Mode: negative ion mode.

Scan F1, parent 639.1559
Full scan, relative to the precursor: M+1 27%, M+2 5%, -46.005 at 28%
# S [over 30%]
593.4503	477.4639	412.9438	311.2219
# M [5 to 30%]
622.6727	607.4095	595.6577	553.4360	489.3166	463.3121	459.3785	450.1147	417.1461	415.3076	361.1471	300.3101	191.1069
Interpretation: Tentative composition C28H31O17-. Some main peaks are unassigned, so the spectrum may be mixed. Observed at 46.0 min. Energy setting: 35.

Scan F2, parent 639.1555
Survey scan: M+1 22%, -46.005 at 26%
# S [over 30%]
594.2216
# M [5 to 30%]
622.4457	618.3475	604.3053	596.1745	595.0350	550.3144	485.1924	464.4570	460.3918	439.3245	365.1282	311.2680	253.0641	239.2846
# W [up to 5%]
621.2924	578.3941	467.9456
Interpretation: Tentative composition C28H31O17-. Some main peaks are unassigned, so the spectrum may be mixed. Observed at 46.1 min. Energy setting: 35.

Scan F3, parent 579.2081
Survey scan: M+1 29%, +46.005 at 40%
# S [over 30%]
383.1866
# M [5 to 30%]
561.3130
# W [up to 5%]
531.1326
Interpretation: Tentative composition C28H35O13-. Confidence 0.89. Observed at 45.9 min. Energy setting: 35.
Peaks: 383.1866 = C23H27O5-

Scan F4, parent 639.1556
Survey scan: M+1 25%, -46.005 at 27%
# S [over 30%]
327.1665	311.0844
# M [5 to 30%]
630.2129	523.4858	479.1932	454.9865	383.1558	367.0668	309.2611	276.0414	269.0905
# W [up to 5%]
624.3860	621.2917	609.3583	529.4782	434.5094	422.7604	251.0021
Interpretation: The ion is C28H31O17-. Observed at 46.0 min. Energy setting: 35.

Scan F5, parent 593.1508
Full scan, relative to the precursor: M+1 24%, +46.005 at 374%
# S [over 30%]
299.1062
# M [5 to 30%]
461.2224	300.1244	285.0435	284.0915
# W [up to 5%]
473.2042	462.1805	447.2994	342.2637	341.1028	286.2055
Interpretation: The ion is C27H29O15-. A better scan would help confirm this. Observed at 46.2 min. Energy setting: 35.

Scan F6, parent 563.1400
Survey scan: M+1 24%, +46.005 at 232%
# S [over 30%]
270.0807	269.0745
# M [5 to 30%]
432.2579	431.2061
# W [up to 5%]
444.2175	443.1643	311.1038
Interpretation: Tentative composition C26H27O14-. Another ion of the same compound would help confirm this. Some main peaks are unassigned, so the spectrum may be mixed. Observed at 45.8 min. Energy setting: 35.

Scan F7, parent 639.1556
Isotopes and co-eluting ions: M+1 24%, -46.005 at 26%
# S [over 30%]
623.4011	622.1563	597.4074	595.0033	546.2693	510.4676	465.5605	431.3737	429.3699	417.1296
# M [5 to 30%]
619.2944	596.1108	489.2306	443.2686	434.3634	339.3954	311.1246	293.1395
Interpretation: Tentative composition C28H31O17-. Some main peaks are unassigned, so the spectrum may be mixed. Observed at 46.2 min. Energy setting: 35.

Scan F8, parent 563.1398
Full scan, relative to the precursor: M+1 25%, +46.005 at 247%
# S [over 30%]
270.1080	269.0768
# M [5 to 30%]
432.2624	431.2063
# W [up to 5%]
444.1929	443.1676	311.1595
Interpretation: Tentative composition C26H27O14-. Another ion of the same compound would help confirm this. Some main peaks are unassigned, so the spectrum may be mixed. Observed at 45.8 min. Energy setting: 35.

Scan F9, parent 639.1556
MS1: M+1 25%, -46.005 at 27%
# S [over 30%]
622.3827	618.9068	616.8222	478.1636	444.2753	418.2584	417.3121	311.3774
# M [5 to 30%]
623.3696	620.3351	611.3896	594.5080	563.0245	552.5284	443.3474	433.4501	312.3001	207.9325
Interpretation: Tentative composition C28H31O17-. Some main peaks are unassigned, so the spectrum may be mixed. Observed at 46.0 min. Energy setting: 35.

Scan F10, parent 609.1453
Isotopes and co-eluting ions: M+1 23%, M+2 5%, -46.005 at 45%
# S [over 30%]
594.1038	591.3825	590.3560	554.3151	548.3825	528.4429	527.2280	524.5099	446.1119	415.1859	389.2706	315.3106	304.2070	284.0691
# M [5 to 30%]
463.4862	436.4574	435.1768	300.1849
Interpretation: The ion is C27H29O16-. A better scan would help confirm this. Some main peaks are unassigned, so the spectrum may be mixed. Observed at 46.2 min. Energy setting: 35.

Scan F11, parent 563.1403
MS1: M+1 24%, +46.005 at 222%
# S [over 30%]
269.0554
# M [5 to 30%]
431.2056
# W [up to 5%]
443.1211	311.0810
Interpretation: Tentative composition C26H27O14-. A better scan would help confirm this. Some main peaks are unassigned, so the spectrum may be mixed. Observed at 46.2 min. Energy setting: 35.

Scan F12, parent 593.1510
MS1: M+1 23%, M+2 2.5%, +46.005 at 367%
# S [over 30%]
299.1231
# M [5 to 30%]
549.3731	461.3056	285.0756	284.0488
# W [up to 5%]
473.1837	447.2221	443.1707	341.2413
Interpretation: Tentative composition C27H29O15-. A better scan would help confirm this. Some main peaks are unassigned, so the spectrum may be mixed. Observed at 46.0 min. Energy setting: 35.

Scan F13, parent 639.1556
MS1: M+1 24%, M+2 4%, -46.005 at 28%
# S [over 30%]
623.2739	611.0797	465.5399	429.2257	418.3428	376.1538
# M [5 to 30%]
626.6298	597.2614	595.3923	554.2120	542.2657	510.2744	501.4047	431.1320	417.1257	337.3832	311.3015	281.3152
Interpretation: Tentative composition C28H31O17-. Some main peaks are unassigned, so the spectrum may be mixed. Observed at 46.2 min. Energy setting: 35.

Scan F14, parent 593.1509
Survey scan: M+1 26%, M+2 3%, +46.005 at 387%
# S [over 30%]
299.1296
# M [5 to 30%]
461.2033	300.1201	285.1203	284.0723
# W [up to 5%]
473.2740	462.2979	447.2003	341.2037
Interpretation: Likely 3'-Methoxyapiin, COc1cc(-c2cc(=O)c3c(O)cc(OC4OC(CO)C(O)C(O)C4OC4OCC(O)(CO)C4O)cc3o2)ccc1O or a close isomer (C27H30O15, [M-H]-). A better scan would help confirm this. Confidence 0.71. Observed at 46.1 min. Energy setting: 35.
Peaks: 299.1296 = C18H19O4-

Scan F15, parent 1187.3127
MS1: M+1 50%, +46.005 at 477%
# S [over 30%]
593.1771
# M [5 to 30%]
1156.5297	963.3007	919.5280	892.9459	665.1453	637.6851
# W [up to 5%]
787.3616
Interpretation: Tentative composition C54H59O30-. Another ion of the same compound would help confirm this. Some main peaks are unassigned, so the spectrum may be mixed. Observed at 46.2 min. Energy setting: 35.

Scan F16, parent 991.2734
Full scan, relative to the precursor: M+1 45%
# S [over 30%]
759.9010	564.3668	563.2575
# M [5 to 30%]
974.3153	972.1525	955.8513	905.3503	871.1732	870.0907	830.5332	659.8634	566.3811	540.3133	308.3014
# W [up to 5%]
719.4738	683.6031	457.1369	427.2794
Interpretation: Tentative composition C45H51O25-. A better scan would help confirm this. Some main peaks are unassigned, so the spectrum may be mixed. Observed at 45.8 min. Energy setting: 35.

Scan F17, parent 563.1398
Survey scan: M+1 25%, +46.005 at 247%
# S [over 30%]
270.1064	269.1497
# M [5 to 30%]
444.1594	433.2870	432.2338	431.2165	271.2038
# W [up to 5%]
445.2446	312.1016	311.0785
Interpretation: Tentative composition C26H27O14-. Another ion of the same compound would help confirm this. Some main peaks are unassigned, so the spectrum may be mixed. Observed at 45.8 min. Energy setting: 35.

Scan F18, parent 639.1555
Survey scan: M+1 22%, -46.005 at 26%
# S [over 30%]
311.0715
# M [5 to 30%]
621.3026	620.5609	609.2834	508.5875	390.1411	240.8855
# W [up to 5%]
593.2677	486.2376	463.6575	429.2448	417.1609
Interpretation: Tentative composition C28H31O17-. Confidence 0.89. Observed at 46.0 min. Energy setting: 35.
Peaks: 311.0715 = C21H11O3-

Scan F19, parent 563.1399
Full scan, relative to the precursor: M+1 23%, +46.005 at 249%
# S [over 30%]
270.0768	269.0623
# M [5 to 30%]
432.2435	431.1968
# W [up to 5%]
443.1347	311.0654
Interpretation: The ion is C26H27O14-. A better scan would help confirm this. Observed at 45.9 min. Energy setting: 35.

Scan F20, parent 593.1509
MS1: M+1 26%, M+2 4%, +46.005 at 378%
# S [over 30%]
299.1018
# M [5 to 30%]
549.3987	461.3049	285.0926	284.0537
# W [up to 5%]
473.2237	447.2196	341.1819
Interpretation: Tentative composition C27H29O15-. A better scan would help confirm this. Some main peaks are unassigned, so the spectrum may be mixed. Observed at 46.0 min. Energy setting: 35.

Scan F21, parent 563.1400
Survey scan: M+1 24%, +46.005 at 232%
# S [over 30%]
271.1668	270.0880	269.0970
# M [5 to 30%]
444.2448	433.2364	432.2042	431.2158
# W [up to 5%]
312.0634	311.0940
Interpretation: The ion is C26H27O14-. A better scan would help confirm this. Observed at 45.9 min. Energy setting: 35.

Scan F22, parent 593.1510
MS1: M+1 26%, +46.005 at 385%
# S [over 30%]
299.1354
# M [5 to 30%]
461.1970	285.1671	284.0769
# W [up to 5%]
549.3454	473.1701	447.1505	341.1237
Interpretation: Tentative composition C27H29O15-. A better scan would help confirm this. Observed at 46.1 min. Energy setting: 35.

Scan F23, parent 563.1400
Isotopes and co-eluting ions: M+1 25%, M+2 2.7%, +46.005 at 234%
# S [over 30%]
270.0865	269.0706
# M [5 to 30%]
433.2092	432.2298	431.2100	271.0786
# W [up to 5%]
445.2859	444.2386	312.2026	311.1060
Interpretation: Tentative composition C26H27O14-. Another ion of the same compound would help confirm this. Some main peaks are unassigned, so the spectrum may be mixed. Observed at 45.8 min. Energy setting: 35.

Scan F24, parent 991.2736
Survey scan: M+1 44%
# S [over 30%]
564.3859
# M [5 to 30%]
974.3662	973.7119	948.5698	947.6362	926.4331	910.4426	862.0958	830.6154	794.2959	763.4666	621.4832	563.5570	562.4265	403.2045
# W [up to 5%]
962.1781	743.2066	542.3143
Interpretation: Tentative composition C45H51O25-. A better scan would help confirm this. Some main peaks are unassigned, so the spectrum may be mixed. Observed at 45.8 min. Energy setting: 35.

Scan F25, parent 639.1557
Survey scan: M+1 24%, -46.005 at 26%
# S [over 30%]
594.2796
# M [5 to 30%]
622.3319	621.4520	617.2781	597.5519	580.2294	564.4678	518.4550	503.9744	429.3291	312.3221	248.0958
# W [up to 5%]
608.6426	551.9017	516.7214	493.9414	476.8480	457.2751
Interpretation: Tentative composition C28H31O17-. Some main peaks are unassigned, so the spectrum may be mixed. Observed at 46.1 min. Energy setting: 35.

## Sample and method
Listed for the study as a whole: Petroselinum crispum, blank sample
Mass spectrometer: LTQ-FT (Thermo Fisher Scientific)
Run details: cultivar: Paramount; organism: Petroselinum crispum; tissue: root; treatment: cultivation shelf grown, 34S labeled
Title: LC-MS analysis of parsley
